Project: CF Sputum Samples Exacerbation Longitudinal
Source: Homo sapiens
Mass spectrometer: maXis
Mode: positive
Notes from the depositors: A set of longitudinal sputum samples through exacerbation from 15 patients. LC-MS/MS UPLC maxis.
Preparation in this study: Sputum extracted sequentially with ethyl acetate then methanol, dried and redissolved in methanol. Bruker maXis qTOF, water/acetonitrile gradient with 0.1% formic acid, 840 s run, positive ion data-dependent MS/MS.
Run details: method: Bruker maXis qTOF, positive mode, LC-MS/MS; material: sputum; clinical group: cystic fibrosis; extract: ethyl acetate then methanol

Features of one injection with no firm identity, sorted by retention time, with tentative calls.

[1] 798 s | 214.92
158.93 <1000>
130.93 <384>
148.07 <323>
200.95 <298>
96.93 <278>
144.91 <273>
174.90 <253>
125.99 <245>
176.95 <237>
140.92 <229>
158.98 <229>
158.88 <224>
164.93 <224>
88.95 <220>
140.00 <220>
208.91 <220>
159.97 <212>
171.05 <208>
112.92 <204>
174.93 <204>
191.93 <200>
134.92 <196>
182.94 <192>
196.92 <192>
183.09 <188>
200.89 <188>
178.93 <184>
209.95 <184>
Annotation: Reads as inorganic or metal-containing ion. Estimated probability 0.65.

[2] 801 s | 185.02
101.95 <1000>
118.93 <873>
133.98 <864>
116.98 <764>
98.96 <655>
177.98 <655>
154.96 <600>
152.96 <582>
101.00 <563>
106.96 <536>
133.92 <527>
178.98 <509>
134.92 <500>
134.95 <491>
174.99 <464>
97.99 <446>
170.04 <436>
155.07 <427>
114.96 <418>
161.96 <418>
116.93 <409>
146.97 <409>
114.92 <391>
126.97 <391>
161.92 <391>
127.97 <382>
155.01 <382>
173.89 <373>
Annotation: Reads as inorganic or metal-containing ion. Estimated probability 0.65.

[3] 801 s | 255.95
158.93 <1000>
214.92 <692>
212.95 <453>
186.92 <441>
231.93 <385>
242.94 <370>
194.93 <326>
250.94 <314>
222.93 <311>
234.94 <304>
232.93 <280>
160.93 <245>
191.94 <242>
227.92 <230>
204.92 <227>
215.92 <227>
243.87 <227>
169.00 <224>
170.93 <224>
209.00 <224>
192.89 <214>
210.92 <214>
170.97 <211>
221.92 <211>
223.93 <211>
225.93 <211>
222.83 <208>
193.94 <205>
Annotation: Reads as inorganic or metal-containing ion. Estimated probability 0.65.

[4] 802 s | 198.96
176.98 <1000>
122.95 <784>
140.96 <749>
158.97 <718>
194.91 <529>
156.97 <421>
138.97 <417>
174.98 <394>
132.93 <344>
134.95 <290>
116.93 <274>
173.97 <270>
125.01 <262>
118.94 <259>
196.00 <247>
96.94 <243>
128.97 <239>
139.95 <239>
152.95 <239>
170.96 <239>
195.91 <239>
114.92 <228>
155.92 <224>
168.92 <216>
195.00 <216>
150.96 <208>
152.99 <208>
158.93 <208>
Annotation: Reads as inorganic or metal-containing ion. Estimated probability 0.65.

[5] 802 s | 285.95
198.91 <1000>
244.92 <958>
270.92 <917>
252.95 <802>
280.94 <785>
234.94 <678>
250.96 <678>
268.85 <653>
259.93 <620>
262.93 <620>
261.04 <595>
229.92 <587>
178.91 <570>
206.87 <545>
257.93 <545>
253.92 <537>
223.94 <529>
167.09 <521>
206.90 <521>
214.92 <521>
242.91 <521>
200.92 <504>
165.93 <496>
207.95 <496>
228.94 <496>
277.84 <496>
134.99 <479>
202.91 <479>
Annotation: Reads as inorganic or metal-containing ion. Estimated probability 0.65.

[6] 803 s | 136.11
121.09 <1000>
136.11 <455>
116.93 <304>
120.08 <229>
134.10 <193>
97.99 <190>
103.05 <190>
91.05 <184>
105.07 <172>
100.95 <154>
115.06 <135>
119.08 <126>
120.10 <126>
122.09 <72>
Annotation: Tentative composition C9H14N+.

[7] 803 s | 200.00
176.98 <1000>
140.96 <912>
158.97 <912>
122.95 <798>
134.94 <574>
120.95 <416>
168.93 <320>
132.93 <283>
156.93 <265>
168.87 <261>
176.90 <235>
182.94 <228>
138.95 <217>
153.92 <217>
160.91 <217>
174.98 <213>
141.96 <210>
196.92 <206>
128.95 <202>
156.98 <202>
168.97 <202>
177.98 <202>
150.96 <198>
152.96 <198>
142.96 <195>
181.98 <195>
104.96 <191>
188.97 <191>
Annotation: Reads as inorganic or metal-containing ion. Estimated probability 0.65.

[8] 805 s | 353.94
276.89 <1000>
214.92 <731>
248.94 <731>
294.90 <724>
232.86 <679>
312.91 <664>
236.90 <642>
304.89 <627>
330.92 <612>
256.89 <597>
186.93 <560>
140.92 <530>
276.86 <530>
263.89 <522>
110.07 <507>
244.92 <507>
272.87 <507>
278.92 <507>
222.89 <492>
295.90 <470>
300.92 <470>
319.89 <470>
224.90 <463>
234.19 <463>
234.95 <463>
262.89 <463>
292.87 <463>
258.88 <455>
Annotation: Reads as inorganic or metal-containing ion. Estimated probability 0.65.

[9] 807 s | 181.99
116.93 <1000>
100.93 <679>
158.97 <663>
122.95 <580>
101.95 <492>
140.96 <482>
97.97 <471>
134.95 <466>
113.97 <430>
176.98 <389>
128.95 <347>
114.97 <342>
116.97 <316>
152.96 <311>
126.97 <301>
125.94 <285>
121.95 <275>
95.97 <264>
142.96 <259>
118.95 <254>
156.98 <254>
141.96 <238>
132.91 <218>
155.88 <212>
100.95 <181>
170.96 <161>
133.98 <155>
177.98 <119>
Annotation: Reads as inorganic or metal-containing ion. Estimated probability 0.65.

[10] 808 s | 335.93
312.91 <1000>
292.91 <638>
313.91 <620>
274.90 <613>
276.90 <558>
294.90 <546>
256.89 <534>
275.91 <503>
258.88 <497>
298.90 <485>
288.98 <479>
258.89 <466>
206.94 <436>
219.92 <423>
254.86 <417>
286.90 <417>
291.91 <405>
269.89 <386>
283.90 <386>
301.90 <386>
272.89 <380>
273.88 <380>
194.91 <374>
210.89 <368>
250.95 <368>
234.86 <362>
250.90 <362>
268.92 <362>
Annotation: Reads as inorganic or metal-containing ion. Estimated probability 0.65.

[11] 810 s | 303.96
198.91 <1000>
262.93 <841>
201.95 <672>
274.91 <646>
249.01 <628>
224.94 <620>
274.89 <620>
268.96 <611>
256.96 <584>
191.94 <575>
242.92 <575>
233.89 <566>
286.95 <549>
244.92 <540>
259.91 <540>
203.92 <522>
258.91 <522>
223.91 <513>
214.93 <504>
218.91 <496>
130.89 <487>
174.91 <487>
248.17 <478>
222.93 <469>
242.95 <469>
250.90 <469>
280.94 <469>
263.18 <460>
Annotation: Reads as inorganic or metal-containing ion. Estimated probability 0.65.

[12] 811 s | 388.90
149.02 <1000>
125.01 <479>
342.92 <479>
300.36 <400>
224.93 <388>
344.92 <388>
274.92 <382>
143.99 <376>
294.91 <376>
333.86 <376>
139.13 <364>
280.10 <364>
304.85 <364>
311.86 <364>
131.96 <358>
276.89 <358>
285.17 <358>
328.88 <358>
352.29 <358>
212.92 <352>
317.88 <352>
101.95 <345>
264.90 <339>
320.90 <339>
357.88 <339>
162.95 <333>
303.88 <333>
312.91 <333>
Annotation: Reads as inorganic or metal-containing ion. Estimated probability 0.65.

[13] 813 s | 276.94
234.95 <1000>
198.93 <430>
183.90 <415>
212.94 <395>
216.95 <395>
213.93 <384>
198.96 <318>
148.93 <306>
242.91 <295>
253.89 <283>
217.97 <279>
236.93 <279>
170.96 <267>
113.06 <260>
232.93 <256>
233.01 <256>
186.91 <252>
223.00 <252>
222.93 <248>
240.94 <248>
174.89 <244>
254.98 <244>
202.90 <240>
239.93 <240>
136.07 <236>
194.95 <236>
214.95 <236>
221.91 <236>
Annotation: Reads as inorganic or metal-containing ion. Estimated probability 0.65.

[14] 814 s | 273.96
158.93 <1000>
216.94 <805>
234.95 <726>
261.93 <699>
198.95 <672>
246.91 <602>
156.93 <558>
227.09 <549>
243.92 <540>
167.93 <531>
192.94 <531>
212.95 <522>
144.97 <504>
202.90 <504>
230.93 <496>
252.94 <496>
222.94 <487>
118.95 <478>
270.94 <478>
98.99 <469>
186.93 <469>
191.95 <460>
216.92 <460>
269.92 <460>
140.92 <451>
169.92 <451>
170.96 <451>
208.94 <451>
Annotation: Reads as inorganic or metal-containing ion. Estimated probability 0.65.

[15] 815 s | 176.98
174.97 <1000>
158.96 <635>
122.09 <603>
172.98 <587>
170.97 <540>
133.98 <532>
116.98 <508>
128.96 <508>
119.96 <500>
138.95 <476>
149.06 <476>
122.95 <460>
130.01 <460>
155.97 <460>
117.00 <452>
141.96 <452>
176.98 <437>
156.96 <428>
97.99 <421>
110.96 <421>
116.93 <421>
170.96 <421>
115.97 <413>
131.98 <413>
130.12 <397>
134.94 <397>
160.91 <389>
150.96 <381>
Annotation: Reads as inorganic or metal-containing ion. Estimated probability 0.65.

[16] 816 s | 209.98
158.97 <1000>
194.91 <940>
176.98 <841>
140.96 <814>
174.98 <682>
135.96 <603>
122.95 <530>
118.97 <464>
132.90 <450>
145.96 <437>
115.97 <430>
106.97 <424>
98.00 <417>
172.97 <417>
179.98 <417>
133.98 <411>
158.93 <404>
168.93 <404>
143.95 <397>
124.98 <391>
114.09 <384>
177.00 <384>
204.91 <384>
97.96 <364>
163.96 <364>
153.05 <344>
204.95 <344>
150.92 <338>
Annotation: Reads as inorganic or metal-containing ion. Estimated probability 0.65.

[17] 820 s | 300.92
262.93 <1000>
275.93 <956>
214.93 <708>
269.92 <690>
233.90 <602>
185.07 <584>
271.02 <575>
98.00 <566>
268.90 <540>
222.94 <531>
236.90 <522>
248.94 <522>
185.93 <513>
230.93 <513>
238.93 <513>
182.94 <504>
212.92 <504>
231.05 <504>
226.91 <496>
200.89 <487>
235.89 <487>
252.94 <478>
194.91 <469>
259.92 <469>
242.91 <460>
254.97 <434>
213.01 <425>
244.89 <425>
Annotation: Reads as inorganic or metal-containing ion. Estimated probability 0.65.

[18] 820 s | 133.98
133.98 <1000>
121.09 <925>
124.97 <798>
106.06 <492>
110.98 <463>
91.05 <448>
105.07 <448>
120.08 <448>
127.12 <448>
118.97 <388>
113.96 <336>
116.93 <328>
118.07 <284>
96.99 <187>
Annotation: Reads as inorganic or metal-containing ion. A better scan would help confirm this. Estimated probability 0.61.

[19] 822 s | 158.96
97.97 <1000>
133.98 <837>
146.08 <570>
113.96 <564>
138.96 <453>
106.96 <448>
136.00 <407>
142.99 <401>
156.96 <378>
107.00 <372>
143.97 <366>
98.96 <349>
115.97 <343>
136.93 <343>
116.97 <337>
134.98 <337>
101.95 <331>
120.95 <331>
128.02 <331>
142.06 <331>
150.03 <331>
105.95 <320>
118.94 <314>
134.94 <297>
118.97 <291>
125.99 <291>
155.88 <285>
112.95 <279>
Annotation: Reads as inorganic or metal-containing ion. Estimated probability 0.65.
